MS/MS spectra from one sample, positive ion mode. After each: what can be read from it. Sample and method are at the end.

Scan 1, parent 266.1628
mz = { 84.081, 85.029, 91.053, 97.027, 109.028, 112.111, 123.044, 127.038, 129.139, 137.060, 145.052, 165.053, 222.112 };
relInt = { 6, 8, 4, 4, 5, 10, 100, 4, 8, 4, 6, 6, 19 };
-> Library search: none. No formula scored well. By mass alone: 129.139 C7H17N2+, 84.081 C5H10N+. Retention time: 1.7 min.

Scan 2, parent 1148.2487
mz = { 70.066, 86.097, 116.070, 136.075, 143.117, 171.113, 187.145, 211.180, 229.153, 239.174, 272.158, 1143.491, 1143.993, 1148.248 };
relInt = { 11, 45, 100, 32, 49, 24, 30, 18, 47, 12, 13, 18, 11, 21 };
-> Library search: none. No formula scored well. By mass alone: 116.070 C5H10NO2+, 86.097 C5H12N+, 70.066 C4H8N+. Possible markers: 86.097 (leucine or isoleucine immonium). Retention time: 5.3 min.

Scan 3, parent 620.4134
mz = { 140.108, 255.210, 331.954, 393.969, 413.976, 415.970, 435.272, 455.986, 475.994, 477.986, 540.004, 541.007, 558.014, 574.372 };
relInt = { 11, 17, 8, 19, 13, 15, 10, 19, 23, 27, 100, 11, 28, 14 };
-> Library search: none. No formula scored well. Mass differences fit C2H6O to 574.372. By mass alone: 140.108 C8H14NO+. Retention time: 5.0 min.

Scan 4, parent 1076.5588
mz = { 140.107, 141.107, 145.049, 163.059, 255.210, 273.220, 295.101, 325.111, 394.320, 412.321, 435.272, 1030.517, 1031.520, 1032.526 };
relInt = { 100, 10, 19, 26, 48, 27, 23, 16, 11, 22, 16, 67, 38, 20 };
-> Best ion formula, uncertain: C52H86NO22+. Likely class: Prenol lipids. Estimated probability 0.67. Retention time: 5.0 min.
Peak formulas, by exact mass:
  m/z 145.049 C6H9O4+
  m/z 255.210 C19H27+
  m/z 273.220 C19H29O+
  m/z 295.101 C11H19O9+
  m/z 325.111 C12H21O10+
  m/z 412.321 C27H42NO2+
  m/z 435.272 C25H39O6+
  m/z 1030.517 C50H80NO21+ loss of C2H6O

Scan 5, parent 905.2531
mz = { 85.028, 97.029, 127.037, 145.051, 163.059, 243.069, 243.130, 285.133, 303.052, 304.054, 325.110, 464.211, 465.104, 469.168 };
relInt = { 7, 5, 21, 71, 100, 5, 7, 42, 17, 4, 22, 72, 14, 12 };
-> The ion is C38H49O25+. A better scan would help confirm this. Retention time: 3.1 min.

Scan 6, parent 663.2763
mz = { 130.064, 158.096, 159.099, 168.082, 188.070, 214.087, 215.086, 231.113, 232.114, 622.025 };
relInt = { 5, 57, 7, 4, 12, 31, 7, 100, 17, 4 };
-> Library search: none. No formula scored well. By mass alone: 158.096 C11H12N+, 130.064 C9H8N+. Retention time: 1.9 min.

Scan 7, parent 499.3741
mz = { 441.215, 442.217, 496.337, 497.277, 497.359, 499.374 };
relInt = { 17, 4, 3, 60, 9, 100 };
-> Best ion formula, uncertain: C30H52NaO4+. A better scan would help confirm this. Retention time: 8.2 min.

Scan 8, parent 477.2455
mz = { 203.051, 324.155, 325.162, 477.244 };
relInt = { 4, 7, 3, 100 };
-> Best ion formula, uncertain: C24H38NaO8+. Estimated probability 0.84. Retention time: 4.6 min.
Peak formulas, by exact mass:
  m/z 203.051 C6H12NaO6+
  m/z 325.162 C15H26NaO6+
  m/z 477.244 precursor

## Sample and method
Source given for the study: food metagenome
Instrument: maXis
Study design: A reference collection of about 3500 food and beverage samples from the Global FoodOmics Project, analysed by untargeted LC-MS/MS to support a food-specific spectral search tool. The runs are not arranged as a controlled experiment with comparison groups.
Extract: ethanol
Material: food and beverage
Method: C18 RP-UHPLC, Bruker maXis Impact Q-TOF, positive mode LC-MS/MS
Data set: Global Foodomics dataset 3500
Tags: food
